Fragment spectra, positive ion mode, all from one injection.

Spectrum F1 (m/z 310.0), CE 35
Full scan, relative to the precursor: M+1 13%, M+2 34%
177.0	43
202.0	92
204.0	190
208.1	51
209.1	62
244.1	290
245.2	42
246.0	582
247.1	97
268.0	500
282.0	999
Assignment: Reads as inorganic or metal-containing ion. This scan alone may not settle the call. tR 0.6 min.

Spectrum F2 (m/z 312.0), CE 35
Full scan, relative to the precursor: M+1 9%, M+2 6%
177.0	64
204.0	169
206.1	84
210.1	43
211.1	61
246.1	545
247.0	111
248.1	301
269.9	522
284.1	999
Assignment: Reads as inorganic or metal-containing ion. This scan alone may not settle the call. tR 0.6 min.

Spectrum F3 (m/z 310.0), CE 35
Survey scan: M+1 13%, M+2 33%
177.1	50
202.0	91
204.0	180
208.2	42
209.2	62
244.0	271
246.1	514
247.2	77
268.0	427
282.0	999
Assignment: Reads as inorganic or metal-containing ion. This scan alone may not settle the call. tR 0.5 min.

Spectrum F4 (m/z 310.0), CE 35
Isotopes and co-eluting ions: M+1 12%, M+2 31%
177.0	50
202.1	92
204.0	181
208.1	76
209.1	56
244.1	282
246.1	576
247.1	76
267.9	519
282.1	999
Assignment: Reads as inorganic or metal-containing ion. This scan alone may not settle the call. tR 0.6 min.

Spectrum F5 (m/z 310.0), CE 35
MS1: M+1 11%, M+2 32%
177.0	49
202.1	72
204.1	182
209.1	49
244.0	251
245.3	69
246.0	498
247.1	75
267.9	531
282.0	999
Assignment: Reads as inorganic or metal-containing ion. This scan alone may not settle the call. tR 0.7 min.

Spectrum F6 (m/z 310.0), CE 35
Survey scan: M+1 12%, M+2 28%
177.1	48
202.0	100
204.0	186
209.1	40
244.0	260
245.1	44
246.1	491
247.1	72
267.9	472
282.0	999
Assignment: Reads as inorganic or metal-containing ion. This scan alone may not settle the call. tR 0.5 min.

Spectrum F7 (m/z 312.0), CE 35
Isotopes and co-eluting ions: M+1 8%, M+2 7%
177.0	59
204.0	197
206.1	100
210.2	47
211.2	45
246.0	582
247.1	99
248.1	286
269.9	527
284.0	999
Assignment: Reads as inorganic or metal-containing ion. This scan alone may not settle the call. tR 0.8 min.

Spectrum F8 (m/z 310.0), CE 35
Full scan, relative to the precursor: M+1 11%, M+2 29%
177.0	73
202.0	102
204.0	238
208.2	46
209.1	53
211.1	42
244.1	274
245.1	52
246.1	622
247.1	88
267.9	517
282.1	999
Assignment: Reads as inorganic or metal-containing ion. This scan alone may not settle the call. tR 0.7 min.

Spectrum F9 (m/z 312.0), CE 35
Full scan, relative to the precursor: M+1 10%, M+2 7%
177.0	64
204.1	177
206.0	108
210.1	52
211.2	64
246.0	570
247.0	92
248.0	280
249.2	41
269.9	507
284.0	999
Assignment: Reads as inorganic or metal-containing ion. This scan alone may not settle the call. tR 0.5 min.

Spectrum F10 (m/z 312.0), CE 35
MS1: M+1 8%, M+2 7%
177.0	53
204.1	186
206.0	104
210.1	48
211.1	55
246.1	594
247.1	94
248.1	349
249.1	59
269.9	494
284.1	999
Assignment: Reads as inorganic or metal-containing ion. This scan alone may not settle the call. tR 0.7 min.

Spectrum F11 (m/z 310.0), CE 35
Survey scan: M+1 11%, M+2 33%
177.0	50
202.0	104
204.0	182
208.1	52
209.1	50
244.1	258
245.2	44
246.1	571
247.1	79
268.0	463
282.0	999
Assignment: Reads as inorganic or metal-containing ion. This scan alone may not settle the call. tR 0.8 min.

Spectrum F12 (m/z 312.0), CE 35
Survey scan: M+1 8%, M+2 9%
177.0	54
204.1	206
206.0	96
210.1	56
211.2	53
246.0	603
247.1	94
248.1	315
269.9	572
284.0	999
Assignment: Reads as inorganic or metal-containing ion. This scan alone may not settle the call. tR 0.6 min.

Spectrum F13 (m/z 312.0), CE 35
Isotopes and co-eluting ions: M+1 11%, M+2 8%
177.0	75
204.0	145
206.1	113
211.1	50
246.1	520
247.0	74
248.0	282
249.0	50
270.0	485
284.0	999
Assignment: Reads as inorganic or metal-containing ion. This scan alone may not settle the call. tR 0.6 min.

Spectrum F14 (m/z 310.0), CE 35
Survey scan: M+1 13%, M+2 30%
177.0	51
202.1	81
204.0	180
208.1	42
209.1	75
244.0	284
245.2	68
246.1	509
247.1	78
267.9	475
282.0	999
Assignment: Reads as inorganic or metal-containing ion. This scan alone may not settle the call. tR 0.7 min.

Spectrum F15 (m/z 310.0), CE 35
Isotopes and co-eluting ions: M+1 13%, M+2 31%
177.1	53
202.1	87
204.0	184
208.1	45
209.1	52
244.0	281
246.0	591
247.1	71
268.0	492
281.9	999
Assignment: Reads as inorganic or metal-containing ion. This scan alone may not settle the call. tR 0.7 min.

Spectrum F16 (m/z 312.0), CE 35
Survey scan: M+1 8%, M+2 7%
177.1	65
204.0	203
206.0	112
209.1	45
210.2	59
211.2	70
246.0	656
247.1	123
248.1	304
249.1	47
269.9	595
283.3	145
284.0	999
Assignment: Reads as inorganic or metal-containing ion. This scan alone may not settle the call. tR 0.6 min.

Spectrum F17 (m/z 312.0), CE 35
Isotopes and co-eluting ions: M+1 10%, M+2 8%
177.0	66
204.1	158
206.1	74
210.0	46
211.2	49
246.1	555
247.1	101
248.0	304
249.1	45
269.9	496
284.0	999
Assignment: Reads as inorganic or metal-containing ion. This scan alone may not settle the call. tR 0.7 min.

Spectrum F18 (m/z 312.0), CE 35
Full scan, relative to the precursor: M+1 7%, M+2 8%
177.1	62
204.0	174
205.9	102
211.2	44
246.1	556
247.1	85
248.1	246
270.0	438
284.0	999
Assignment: Reads as inorganic or metal-containing ion. This scan alone may not settle the call. tR 0.7 min.

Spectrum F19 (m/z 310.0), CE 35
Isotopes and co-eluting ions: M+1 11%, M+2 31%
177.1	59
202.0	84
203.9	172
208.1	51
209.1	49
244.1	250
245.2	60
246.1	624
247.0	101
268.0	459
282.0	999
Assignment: Reads as inorganic or metal-containing ion. This scan alone may not settle the call. tR 0.6 min.

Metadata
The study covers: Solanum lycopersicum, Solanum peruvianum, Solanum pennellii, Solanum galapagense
Instrument: LTQ-FT (Thermo Fisher Scientific)
Sample metadata: tissue: fruit; organism: Solanum lycopersicum; cultivar: Micro-Tom
Project: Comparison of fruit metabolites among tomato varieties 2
